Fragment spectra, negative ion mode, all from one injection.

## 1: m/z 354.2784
[75.8937,62]
[114.9510,71]
[116.0498,179] [C8H6N-]
[143.0367,107]
[151.1887,83]
[157.0528,80]
[170.0598,72] [C11H8NO-]
[214.8353,62]
[354.2784,10000] [precursor]
-> Ion C24H36NO-, likely [M-H]- of C24H37NO; structure open. Confidence 0.89. RT 3.7 min. Energy setting: 35.

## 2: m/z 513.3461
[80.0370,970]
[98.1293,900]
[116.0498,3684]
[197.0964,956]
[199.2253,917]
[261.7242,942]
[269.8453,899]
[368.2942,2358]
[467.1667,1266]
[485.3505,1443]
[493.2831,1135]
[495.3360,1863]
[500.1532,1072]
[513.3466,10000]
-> Neutral losses: H2O to 495.3360, CO to 485.3505. Tentative formulas, best first: C34H45N2O2-, score 0.27. RT 3.7 min. Energy setting: 35.

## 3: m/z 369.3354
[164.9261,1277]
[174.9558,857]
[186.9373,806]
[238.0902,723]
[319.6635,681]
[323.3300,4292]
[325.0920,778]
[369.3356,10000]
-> Tentative composition C23H45O3-. The spectrum may be mixed. RT 3.8 min. Energy setting: 35.

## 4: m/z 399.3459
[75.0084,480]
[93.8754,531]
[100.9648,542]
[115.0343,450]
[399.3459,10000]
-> The ion is C24H47O4-. A better scan would help confirm this. RT 3.7 min. Energy setting: 35.

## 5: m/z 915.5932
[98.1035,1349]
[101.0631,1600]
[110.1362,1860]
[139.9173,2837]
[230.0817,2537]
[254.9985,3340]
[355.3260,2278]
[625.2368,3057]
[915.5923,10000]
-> Tentative composition C56H83O10-. Another ion of the same compound would help confirm this. Some main peaks are unassigned, so the spectrum may be mixed. RT 3.7 min. Energy setting: 35.

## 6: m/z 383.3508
[76.0281,626]
[84.0084,911]
[140.1564,654]
[258.8947,550]
[325.0295,556]
[337.3459,4336] [C23H45O- loss of CH2O2]
[383.3511,10000] [precursor]
-> The ion is C24H47O3-. A better scan would help confirm this. Confidence 0.96. RT 3.7 min. Energy setting: 35.

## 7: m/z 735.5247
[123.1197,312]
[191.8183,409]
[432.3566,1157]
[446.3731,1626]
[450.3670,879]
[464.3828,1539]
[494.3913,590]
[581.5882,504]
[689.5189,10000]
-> Neutral losses: CH2O2 to 689.5189. Tentative formulas, best first: C40H71N4O8-, score 0.32. RT 3.7 min. Energy setting: 35.

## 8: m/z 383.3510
[84.0085,559]
[93.9610,485]
[162.1252,505]
[167.9666,450]
[185.9090,563]
[310.8027,443]
[337.3461,3369] [C23H45O- loss of CH2O2]
[383.3511,10000] [precursor]
-> The ion is C24H47O3-. A better scan would help confirm this. Confidence 0.96. RT 3.7 min. Energy setting: 35.

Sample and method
Species: Homo sapiens
MS platform: Obitrap ID-X Tribrid
Sample: material: tibial bone; clinical group: deceased body donor; decomposition stage: Skeletonised; time: 834 days post-mortem; method: HILIC, negative ESI, metabolomics
Project: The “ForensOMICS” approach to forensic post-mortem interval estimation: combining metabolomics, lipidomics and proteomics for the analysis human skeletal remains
